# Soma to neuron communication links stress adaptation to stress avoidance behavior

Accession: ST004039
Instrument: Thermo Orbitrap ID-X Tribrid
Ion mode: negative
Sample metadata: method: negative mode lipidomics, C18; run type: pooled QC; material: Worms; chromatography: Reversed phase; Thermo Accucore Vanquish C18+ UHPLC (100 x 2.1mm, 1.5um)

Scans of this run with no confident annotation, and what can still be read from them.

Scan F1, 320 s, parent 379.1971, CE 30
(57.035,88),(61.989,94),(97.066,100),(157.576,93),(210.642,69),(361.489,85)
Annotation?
Ion formula probably C17H31O9-. This scan alone may not settle the call. Some main peaks are unassigned, so the spectrum may be mixed.

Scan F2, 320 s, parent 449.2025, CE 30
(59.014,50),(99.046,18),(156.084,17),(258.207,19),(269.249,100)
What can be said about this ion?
Ion formula probably C20H33O11-. Another ion of the same compound would help confirm this. (p = 0.80) The spectrum may be mixed.
Annotated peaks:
- 59.014: C2H3O2-
- 99.046: C5H7O2-

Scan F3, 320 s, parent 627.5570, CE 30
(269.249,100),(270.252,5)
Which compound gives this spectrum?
Ion formula probably C38H75O6-. This scan alone may not settle the call. (p = 0.82).
Annotated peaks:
- 269.249: C17H33O2-

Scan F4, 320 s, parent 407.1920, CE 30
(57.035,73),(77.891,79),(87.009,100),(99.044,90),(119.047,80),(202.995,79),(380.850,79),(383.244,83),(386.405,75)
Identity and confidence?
Ion formula probably C18H31O10-. This scan alone may not settle the call. Some main peaks are unassigned, so the spectrum may be mixed.

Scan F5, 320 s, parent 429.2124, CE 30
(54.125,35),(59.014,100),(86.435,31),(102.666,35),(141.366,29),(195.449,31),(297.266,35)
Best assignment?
Ion formula C21H33O9-; adduct and structure open. This scan alone may not settle the call. Some main peaks are unassigned, so the spectrum may be mixed. The spectrum may be mixed.

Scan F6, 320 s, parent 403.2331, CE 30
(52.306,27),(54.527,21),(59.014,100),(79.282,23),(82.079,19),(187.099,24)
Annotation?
Ion formula probably C20H35O8-. (p = 0.90) The spectrum may be mixed.
Annotated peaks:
- 59.014: C2H3O2-

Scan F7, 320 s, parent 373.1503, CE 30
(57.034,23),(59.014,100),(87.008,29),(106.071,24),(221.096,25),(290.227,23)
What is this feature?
Ion formula probably C17H25O9-. This scan alone may not settle the call. (p = 0.88) The spectrum may be mixed.
Annotated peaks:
- 57.034: C3H5O-
- 59.014: C2H3O2-
- 87.008: C3H3O3-

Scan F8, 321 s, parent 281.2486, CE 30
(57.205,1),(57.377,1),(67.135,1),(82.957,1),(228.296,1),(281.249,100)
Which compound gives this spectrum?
Ion formula probably C18H33O2-. This scan alone may not settle the call.

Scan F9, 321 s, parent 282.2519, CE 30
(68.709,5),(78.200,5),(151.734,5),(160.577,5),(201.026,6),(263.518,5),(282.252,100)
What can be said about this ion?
Ion formula probably C18H33O2-. What was isolated is the M+1 isotope of that ion.

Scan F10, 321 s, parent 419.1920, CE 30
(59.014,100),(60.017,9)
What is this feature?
Ion formula probably C19H31O10-. (p = 0.66) The spectrum may be mixed.
Annotated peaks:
- 59.014: C2H3O2-

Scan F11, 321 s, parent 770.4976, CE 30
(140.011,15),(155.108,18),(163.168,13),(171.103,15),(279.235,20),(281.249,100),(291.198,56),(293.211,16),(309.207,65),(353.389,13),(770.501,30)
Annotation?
Tentatively the lipid PE 36:4;O2 (C41H74NO10P, [M-H]-). (p = 0.63).
Annotated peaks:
- 140.011: C2H7NO4P-
- 155.108: C9H15O2-
- 171.103: C9H15O3-
- 281.249: C18H33O2-
- 293.211: C18H29O3-
- 309.207: C18H29O4-
- 770.501: C41H73NO10P- (precursor)

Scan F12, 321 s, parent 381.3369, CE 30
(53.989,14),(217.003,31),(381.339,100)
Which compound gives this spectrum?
Ion formula probably C24H45O3-. This scan alone may not settle the call.

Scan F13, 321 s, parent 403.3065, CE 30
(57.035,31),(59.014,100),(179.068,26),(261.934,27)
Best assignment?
Ion formula probably C22H43O6-. This scan alone may not settle the call. (p = 0.83) The spectrum may be mixed.
Annotated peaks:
- 57.035: C3H5O-
- 59.014: C2H3O2-

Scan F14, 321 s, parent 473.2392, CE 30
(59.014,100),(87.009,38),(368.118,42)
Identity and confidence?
Ion formula probably C23H37O10-. This scan alone may not settle the call. (p = 0.83) The spectrum may be mixed.
Annotated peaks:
- 59.014: C2H3O2-
- 87.009: C3H3O3-

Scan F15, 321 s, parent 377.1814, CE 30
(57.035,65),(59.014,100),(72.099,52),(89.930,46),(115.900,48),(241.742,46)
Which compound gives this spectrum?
Ion formula probably C17H29O9-. This scan alone may not settle the call. Some main peaks are unassigned, so the spectrum may be mixed. The spectrum may be mixed.

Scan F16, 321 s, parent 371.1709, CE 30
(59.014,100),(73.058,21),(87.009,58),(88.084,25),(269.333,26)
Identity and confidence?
Ion formula probably C18H27O8-. (p = 0.64) The spectrum may be mixed.
Annotated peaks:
- 59.014: C2H3O2-
- 87.009: C3H3O3-
